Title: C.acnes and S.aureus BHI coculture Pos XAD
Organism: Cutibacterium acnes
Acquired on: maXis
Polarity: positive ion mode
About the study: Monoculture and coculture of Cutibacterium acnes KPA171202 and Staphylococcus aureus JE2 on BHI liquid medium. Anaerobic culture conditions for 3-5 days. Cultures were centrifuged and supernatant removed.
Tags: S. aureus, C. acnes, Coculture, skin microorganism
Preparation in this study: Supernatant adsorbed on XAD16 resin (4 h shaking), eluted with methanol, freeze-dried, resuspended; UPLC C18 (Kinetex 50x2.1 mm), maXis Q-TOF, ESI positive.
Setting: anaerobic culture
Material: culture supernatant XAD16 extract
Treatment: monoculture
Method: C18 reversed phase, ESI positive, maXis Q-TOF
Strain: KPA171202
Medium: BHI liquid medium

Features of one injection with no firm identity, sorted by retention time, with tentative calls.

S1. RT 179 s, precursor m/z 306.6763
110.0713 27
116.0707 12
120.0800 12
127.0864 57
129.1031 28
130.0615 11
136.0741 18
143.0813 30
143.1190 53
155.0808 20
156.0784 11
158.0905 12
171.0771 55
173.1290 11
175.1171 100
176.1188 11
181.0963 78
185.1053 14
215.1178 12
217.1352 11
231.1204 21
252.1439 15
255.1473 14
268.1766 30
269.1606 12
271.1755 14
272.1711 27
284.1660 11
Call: No confident match or formula.

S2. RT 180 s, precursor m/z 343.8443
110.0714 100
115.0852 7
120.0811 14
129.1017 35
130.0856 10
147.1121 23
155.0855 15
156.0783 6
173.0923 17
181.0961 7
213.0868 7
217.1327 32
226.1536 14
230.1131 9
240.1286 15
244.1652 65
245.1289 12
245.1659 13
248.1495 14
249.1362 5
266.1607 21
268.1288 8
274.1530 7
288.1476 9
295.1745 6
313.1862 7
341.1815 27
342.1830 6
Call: Fragments with one fitting formula: 120.0811 C8H10N+.

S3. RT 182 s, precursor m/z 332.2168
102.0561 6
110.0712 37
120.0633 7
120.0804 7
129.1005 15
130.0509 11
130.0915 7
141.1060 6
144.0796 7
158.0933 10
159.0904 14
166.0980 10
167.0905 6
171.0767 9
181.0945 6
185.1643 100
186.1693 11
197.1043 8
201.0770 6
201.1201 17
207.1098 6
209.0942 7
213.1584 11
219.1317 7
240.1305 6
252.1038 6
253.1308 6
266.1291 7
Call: Tentative composition C15H30N3O5+. Confidence 0.82.
Peaks: 110.0712: C5H8N3+; 120.0804: C8H10N+; 144.0796: C10H10N+; 166.0980: C8H12N3O+; 167.0905: C6H15O5+; 171.0767: C7H11N2O3+; 185.1643: C10H21N2O+
